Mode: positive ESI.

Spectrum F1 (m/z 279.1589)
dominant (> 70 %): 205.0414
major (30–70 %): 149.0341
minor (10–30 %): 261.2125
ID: The ion is C16H23O4+. This scan alone may not settle the call. Some main peaks are unassigned, so the spectrum may be mixed. Retention 12.3 min.

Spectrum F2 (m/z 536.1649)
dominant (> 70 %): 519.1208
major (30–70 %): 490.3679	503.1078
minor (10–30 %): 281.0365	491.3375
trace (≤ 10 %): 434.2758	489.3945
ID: Reads as siloxane background ion. This scan alone may not settle the call. Estimated probability 0.93. Retention 12.3 min.

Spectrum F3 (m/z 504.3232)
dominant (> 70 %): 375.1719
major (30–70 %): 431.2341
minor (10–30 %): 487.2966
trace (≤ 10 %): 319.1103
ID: Neutral losses: NH3 to 487.2966. Assigned ions: 487.2966 C29H44O4P+, 431.2341 C25H36O4P+, 375.1719 C21H28O4P+. Best ion formula, uncertain: C29H47NO4P+. Estimated probability 0.59. Retention 12.3 min.
Candidates for C29H43O4P [M+NH4]+, with the chance of each: CC(C)(C)c1cc2c(c(C(C)(C)C)c1)OP(=O)(O)Oc1c(cc(C(C)(C)C)cc1C(C)(C)C)C2, p=0.39 | none of these, p=0.61

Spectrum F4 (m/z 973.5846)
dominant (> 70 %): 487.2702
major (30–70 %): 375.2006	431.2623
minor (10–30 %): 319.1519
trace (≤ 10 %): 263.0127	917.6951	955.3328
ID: Best ion formula, uncertain: C58H87O8P2+. This ion alone may not settle the call. Retention 12.5 min.

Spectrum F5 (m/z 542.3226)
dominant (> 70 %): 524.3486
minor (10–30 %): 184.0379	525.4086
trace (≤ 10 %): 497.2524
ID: The ion is C28H49NO7P+. This scan alone may not settle the call. Some main peaks are unassigned, so the spectrum may be mixed. Retention 12.6 min.

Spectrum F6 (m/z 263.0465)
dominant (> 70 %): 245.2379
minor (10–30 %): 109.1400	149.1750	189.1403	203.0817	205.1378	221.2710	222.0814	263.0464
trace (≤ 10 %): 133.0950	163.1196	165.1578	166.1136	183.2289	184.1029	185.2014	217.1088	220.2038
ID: Best ion formula, uncertain: C13H12O4P+. This scan alone may not settle the call. Some main peaks are unassigned, so the spectrum may be mixed. Retention 12.7 min.

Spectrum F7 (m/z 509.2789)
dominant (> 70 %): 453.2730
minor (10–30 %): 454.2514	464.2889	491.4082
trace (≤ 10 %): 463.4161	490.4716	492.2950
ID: Best ion formula, uncertain: C29H43NaO4P+. This ion alone may not settle the call. Retention 12.7 min.

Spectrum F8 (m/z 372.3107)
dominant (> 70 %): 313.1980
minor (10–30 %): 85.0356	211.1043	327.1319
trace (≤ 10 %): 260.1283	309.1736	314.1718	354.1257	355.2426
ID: Best ion formula, uncertain: C21H42NO4+. Some main peaks are unassigned, so the spectrum may be mixed. Retention 12.9 min.

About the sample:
Organism or sample type: Mus musculus
Acquired on: LTQ Orbitrap Velos
Material: lung
Time: 1 days
Method: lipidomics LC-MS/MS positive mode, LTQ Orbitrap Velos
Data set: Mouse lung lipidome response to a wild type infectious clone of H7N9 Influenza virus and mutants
